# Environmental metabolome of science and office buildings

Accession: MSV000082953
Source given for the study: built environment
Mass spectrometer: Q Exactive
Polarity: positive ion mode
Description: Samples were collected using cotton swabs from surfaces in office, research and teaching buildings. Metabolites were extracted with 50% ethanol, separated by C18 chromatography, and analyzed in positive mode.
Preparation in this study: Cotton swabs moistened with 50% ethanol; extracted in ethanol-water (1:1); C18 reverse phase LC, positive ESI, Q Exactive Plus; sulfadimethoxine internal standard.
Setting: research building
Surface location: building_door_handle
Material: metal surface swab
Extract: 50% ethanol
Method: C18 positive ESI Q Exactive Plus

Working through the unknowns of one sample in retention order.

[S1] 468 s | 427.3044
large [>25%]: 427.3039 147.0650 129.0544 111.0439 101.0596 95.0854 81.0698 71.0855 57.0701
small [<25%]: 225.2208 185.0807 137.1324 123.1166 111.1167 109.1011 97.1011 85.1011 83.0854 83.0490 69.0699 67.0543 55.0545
Ranked ion formulas (unconfirmed): C24H43O6+ (100% of fragment height). If right, neutral C24H42O6, [M+H]+. If C24H43O6+: peaks explained: 225.2208 C15H29O+, 185.0807 C9H13O4+, 147.0650 C6H11O4+, 137.1324 C10H17+, 129.0544 C6H9O3+, 123.1166 C9H15+, 111.1167 C8H15+, 111.0439 C6H7O2+, 109.1011 C8H13+, 101.0596 C5H9O2+, 97.1011 C7H13+, 95.0854 C7H11+, 85.1011 C6H13+, 83.0854 C6H11+, 83.0490 C5H7O+, 81.0698 C6H9+, 71.0855 C5H11+, 69.0699 C5H9+, 67.0543 C5H7+, 57.0701 C4H9+, 55.0545 C4H7+. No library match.

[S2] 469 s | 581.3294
large [>25%]: 581.3272 [C29H50NaO10+ precursor]
small [<25%]: 501.3755 449.2871 [C24H42NaO6+] 436.2740 435.2711 [C23H40NaO6+] 417.3275 416.3235 415.3202 [C27H43O3+] 353.1199 [C15H22NaO8+] 339.1049 [C14H20NaO8+] 169.0468 [C6H10NaO4+] 129.0546 [C6H9O3+] 111.0440 [C6H7O2+] 109.1011 [C8H13+] 101.0597 [C5H9O2+] 95.0854 [C7H11+] 89.0596 [C4H9O2+] 83.0854 [C6H11+] 81.0698 [C6H9+] 71.0856 [C5H11+] 59.0493 [C3H7O+] 57.0701 [C4H9+]
Ion formula probably C29H50NaO10+.

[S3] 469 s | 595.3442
large [>25%]: 595.3431 [C30H52NaO10+ precursor] 449.2868 [C24H42NaO6+]
small [<25%]: 463.3020 [C25H44NaO6+] 450.2913 427.3049 [C24H43O6+] 421.2539 415.3201 [C27H43O3+] 353.1210 [C15H22NaO8+] 185.0806 [C9H13O4+] 169.0470 [C6H10NaO4+] 133.0856 [C6H13O3+] 129.0546 [C6H9O3+] 111.0440 [C6H7O2+] 109.1011 [C8H13+] 101.0596 [C5H9O2+] 95.0855 [C7H11+] 89.0596 [C4H9O2+] 83.0855 [C6H11+] 81.0698 [C6H9+] 71.0855 [C5H11+] 69.0699 [C5H9+] 57.0701 [C4H9+]
Ion formula probably C30H52NaO10+.

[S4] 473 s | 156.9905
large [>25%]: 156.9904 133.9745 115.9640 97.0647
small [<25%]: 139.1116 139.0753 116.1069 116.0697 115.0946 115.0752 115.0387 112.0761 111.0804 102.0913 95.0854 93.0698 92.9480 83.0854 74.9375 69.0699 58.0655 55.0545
Likely inorganic or metal-containing ion. A better scan would help confirm this. Confidence 0.78.

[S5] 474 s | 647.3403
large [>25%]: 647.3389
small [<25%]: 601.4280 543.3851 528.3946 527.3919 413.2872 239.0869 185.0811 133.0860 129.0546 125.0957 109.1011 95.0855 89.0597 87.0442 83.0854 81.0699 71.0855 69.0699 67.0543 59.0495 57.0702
Small ions: 133.0860 C6H13O3+, 129.0546 C6H9O3+, 125.0957 C8H13O+, 109.1011 C8H13+, 95.0855 C7H11+, 89.0597 C4H9O2+, 87.0442 C4H7O2+, 83.0854 C6H11+, 81.0699 C6H9+, 71.0855 C5H11+, 69.0699 C5H9+, 67.0543 C5H7+, 59.0495 C3H7O+, 57.0702 C4H9+. Formula: undetermined. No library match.

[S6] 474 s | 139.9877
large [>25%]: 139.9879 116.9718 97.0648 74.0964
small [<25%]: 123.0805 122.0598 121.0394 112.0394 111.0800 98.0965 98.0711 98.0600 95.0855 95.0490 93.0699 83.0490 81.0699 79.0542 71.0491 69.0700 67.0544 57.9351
Likely inorganic or metal-containing ion. A better scan would help confirm this. Confidence 0.78.

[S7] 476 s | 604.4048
large [>25%]: 441.3205 [C25H45O6+] 413.2892 [C23H41O6+] 213.1118 [C11H17O4+] 185.0806 [C9H13O4+] 175.0963 [C8H15O4+]
small [<25%]: 604.4070 [C31H58NO10+ precursor] 569.3677 [C31H53O9+] 442.3239 359.1693 [C17H27O8+] 285.2422 [C17H33O3+] 231.1222 [C11H19O5+] 157.0858 [C8H13O3+] 129.0545 [C6H9O3+] 111.0803 [C7H11O+] 111.0439 [C6H7O2+] 109.1011 [C8H13+] 101.0596 [C5H9O2+] 95.0854 [C7H11+] 83.0854 [C6H11+] 81.0698 [C6H9+] 71.0855 [C5H11+] 57.0702 [C4H9+]
Ion formula probably C31H58NO10+.

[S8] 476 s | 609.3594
large [>25%]: 609.3586 [C31H54NaO10+ precursor]
small [<25%]: 464.3055 463.3023 [C25H44NaO6+] 441.3201 [C25H45O6+] 435.2713 [C23H40NaO6+] 381.1511 [C17H26NaO8+] 213.1114 [C11H17O4+] 197.0782 [C8H14NaO4+] 175.0965 [C8H15O4+] 173.0808 [C8H13O4+] 169.0469 [C6H10NaO4+] 117.0545 [C5H9O3+] 111.0805 [C7H11O+] 111.0438 [C6H7O2+] 101.0597 [C5H9O2+] 95.0854 [C7H11+] 89.0595 [C4H9O2+] 83.0854 [C6H11+] 81.0697 [C6H9+] 71.0855 [C5H11+] 59.0494 [C3H7O+] 57.0701 [C4H9+]
Ion formula probably C31H54NaO10+.

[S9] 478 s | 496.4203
large [>25%]: 283.1749 [C12H27O7+] 133.0858 89.0596
small [<25%]: 479.3942 [C26H55O7+] 284.1786 239.1488 211.0941 195.1226 177.1120 130.0862 117.0908 107.0703 97.1013 95.0854 87.0439 85.1011 [C6H13+] 83.0855 81.0698 71.0855 [C5H11+] 69.0700 59.0494 [C3H7O+] 57.0701 [C4H9+]
[M+NH4]+ of C26H54O7; a weak lead is 3,6,9,12,15,18-Hexaoxadotriacontan-1-ol, CCCCCCCCCCCCCCOCCOCCOCCOCCOCCOCCO or something close to it. Class: Organooxygen compounds. Confidence 0.57.
Ranked candidates for C26H54O7 [M+NH4]+: 3,6,9,12,15,18-Hexaoxadotriacontan-1-ol, CCCCCCCCCCCCCCOCCOCCOCCOCCOCCOCCO (0.57); not listed (0.43)

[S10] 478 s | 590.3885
large [>25%]: 427.3049 [C24H43O6+] 411.3616 [C29H47O+] 299.2578 [C18H35O3+] 185.0807 [C9H13O4+]
small [<25%]: 441.3210 [C25H45O6+] 429.3717 [C29H49O2+] 428.3081 331.1382 [C15H23O8+] 317.1700 203.0912 [C9H15O5+] 147.0649 [C6H11O4+] 129.0524 111.0420 109.0992 101.0578 95.0837 85.0994 83.0838 81.0682 71.0841 69.0685 57.0689 [C4H9+]
Ion formula probably C30H56NO10+. Confidence 0.51.

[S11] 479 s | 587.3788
large [>25%]: 441.3206 [C25H45O6+] 359.1696 [C17H27O8+] 213.1119 [C11H17O4+] 185.0807 [C9H13O4+] 175.0964 [C8H15O4+] 89.0596 [C4H9O2+] 83.0854 [C6H11+]
small [<25%]: 413.2893 [C23H41O6+] 285.2423 [C17H33O3+] 231.1224 [C11H19O5+] 157.0858 [C8H13O3+] 133.0859 [C6H13O3+] 129.0545 [C6H9O3+] 111.0803 [C7H11O+] 111.0440 [C6H7O2+] 109.1011 [C8H13+] 101.0597 [C5H9O2+] 95.0854 [C7H11+] 85.1011 [C6H13+] 81.0698 [C6H9+] 71.0855 [C5H11+] 57.0701 [C4H9+]
Ion formula probably C31H55O10+.

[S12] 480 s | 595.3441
large [>25%]: 595.3438 [C30H52NaO10+ precursor]
small [<25%]: 450.2901 449.2868 [C24H42NaO6+] 427.3042 353.1203 [C15H22NaO8+] 269.2473 [C17H33O2+] 201.1119 [C10H17O4+] 185.0807 [C9H13O4+] 169.0469 [C6H10NaO4+] 133.0857 [C6H13O3+] 129.0544 [C6H9O3+] 111.0439 [C6H7O2+] 109.1012 [C8H13+] 101.0597 [C5H9O2+] 97.1012 [C7H13+] 95.0854 [C7H11+] 89.0596 [C4H9O2+] 85.1011 [C6H13+] 83.0855 [C6H11+] 81.0698 [C6H9+] 71.0855 [C5H11+] 57.0702 [C4H9+]
Ion formula probably C30H52NaO10+.

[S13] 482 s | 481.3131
large [>25%]: 481.3128 [C25H46NaO7+ precursor] 169.0469 [C6H10NaO4+]
small [<25%]: 335.2548 314.2771 313.2733 [C19H37O3+] 269.2470 [C17H33O2+] 225.0730 133.0858 109.1011 [C8H13+] 101.0597 [C5H9O2+] 97.1011 [C7H13+] 95.0854 [C7H11+] 95.0490 [C6H7O+] 89.0596 87.0440 [C4H7O2+] 85.1011 [C6H13+] 83.0854 [C6H11+] 81.0698 [C6H9+] 71.0855 [C5H11+] 69.0699 [C5H9+] 67.0542 57.0701 [C4H9+]
Ion formula probably C25H46NaO7+.

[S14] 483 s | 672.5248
large [>25%]: 133.0859 [C6H13O3+] 89.0597 [C4H9O2+] 71.0856 [C5H11+] 57.0702 [C4H9+]
small [<25%]: 655.4996 [C34H71O11+] 459.2787 311.2942 285.2790 [C18H37O2+] 221.1378 [C10H21O5+] 177.1121 [C8H17O4+] 130.0862 117.0908 [C6H13O2+] 111.1167 97.1012 [C7H13+] 95.0854 87.0440 [C4H7O2+] 85.1011 [C6H13+] 83.0854 [C6H11+] 73.0648 [C4H9O+] 73.0284 69.0700 [C5H9+] 59.0493 [C3H7O+]
[M+NH4]+ of C34H70O11; a weak lead is CCCCCCCCCCCCCCOCCOCCOCCOCCOCCOCCOCCOCCOCCOCCO or something close to it. Class: Organooxygen compounds. Confidence 0.58.
Ranked candidates for C34H70O11 [M+NH4]+: CCCCCCCCCCCCCCOCCOCCOCCOCCOCCOCCOCCOCCOCCOCCO (0.58); not listed (0.42)

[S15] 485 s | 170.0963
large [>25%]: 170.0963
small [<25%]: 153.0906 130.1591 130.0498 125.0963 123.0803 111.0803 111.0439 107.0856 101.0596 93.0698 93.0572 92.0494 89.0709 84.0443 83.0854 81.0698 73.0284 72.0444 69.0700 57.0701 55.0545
Composition C12H12N+; not identified further.

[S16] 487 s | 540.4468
large [>25%]: 133.0858 89.0596 71.0855 [C5H11+]
small [<25%]: 523.4203 [C28H59O8+] 461.2769 329.3049 327.2009 [C14H31O8+] 285.2784 [C18H37O2+] 239.1486 221.1378 177.1120 130.0862 117.0909 [C6H13O2+] 111.1167 99.1168 97.1012 [C7H13+] 87.0440 85.1011 [C6H13+] 83.0855 [C6H11+] 73.0647 [C4H9O+] 69.0700 57.0701 [C4H9+]
[M+NH4]+ of C28H58O8; a weak lead is CCCCCCCCCCCCCCOCCOCCOCCOCCOCCOCCOCCO or something close to it. Class: Organooxygen compounds. Confidence 0.53.
Ranked candidates for C28H58O8 [M+NH4]+: CCCCCCCCCCCCCCOCCOCCOCCOCCOCCOCCOCCO (0.53); not listed (0.47)

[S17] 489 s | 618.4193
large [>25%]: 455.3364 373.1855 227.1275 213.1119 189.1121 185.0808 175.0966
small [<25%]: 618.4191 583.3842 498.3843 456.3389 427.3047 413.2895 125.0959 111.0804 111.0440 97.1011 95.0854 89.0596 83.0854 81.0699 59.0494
Small ions: 125.0959 C8H13O+, 111.0804 C7H11O+, 111.0440 C6H7O2+, 97.1011 C7H13+, 95.0854 C7H11+, 89.0596 C4H9O2+, 83.0854 C6H11+, 81.0699 C6H9+, 59.0494 C3H7O+. Ranked ion formulas (unconfirmed): C32H60NO10+ (96% of fragment height). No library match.

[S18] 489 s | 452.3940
large [>25%]: 435.3679 [C24H51O6+] 239.1487 [C10H23O6+] 133.0858 89.0596 71.0855 [C5H11+] 57.0701 [C4H9+]
small [<25%]: 436.3710 285.2787 195.1228 177.1120 151.0965 [C6H15O4+] 130.0862 107.0701 99.1168 97.1011 [C7H13+] 95.0855 90.0630 85.1011 [C6H13+] 83.0855 [C6H11+] 81.0699 73.0647 [C4H9O+] 69.0699 [C5H9+]
[M+NH4]+ of C24H50O6; a weak lead is CCCCCCCCCCCCCCOCCOCCOCCOCCOCCO or something close to it. Class: Organooxygen compounds. Confidence 0.55.
Ranked candidates for C24H50O6 [M+NH4]+: CCCCCCCCCCCCCCOCCOCCOCCOCCOCCO (0.55); not listed (0.45)

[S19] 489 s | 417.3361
large [>25%]: 417.3372 [C27H45O3+ precursor] 399.3256 [C27H43O2+] 315.3043 [C23H39+] 185.0807 157.0130 129.0181 109.1011 [C8H13+] 95.0854 [C7H11+] 71.0855 [C5H11+] 57.0701 [C4H9+]
small [<25%]: 191.1065 [C12H15O2+] 147.1166 [C11H15+] 147.0287 145.1010 [C11H13+] 139.0025 123.1166 [C9H15+] 121.1011 [C9H13+] 107.0854 [C8H11+] 97.1011 [C7H13+] 83.0854 [C6H11+] 81.0698 [C6H9+] 69.0699 [C5H9+]
Composition C27H45O3+; not identified further. Confidence 0.99.

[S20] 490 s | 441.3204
large [>25%]: 441.3206 [C25H45O6+ precursor] 129.0545 [C6H9O3+] 111.0439 [C6H7O2+] 101.0596 [C5H9O2+] 95.0854 [C7H11+] 71.0855 [C5H11+] 57.0701 [C4H9+]
small [<25%]: 313.2733 [C19H37O3+] 239.2366 [C16H31O+] 185.0807 [C9H13O4+] 147.0650 [C6H11O4+] 137.1324 123.1167 [C9H15+] 109.1011 [C8H13+] 97.1011 [C7H13+] 85.1011 [C6H13+] 83.0854 [C6H11+] 83.0490 [C5H7O+] 81.0698 [C6H9+] 69.0699 [C5H9+] 67.0543 [C5H7+] 55.0545 [C4H7+]
Ion formula probably C25H45O6+. May be an in-source fragment. Confidence 0.79.

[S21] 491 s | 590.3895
large [>25%]: 441.3206 [C25H45O6+] 427.3047 [C24H43O6+] 313.2734 [C19H37O3+] 203.0913 [C9H15O5+] 185.0808 [C9H13O4+] 129.0545 [C6H9O3+] 111.0440 [C6H7O2+]
small [<25%]: 442.3239 317.1229 [C14H21O8+] 189.0756 [C8H13O5+] 147.0650 [C6H11O4+] 115.0389 [C5H7O3+] 109.1011 [C8H13+] 101.0597 [C5H9O2+] 95.0855 [C7H11+] 89.0597 [C4H9O2+] 87.0440 [C4H7O2+] 85.1011 [C6H13+] 83.0855 [C6H11+] 81.0698 [C6H9+] 71.0856 [C5H11+] 57.0696 [C4H9+]
Ion formula probably C30H56NO10+.

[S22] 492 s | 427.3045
large [>25%]: 427.3048 [C24H43O6+ precursor] 115.0389 [C5H7O3+] 109.1012 [C8H13+] 95.0855 [C7H11+] 87.0440 [C4H7O2+] 85.1011 [C6H13+] 83.0855 [C6H11+] 81.0699 [C6H9+] 71.0856 [C5H11+] 57.0702 [C4H9+]
small [<25%]: 409.3472 313.2732 [C19H37O3+] 239.2366 [C16H31O+] 189.0757 [C8H13O5+] 129.0545 [C6H9O3+] 123.1167 [C9H15+] 111.0440 [C6H7O2+] 101.0597 [C5H9O2+] 97.1011 [C7H13+] 69.0699 [C5H9+] 67.0543 [C5H7+] 55.0545 [C4H7+]
Ion formula probably C24H43O6+.
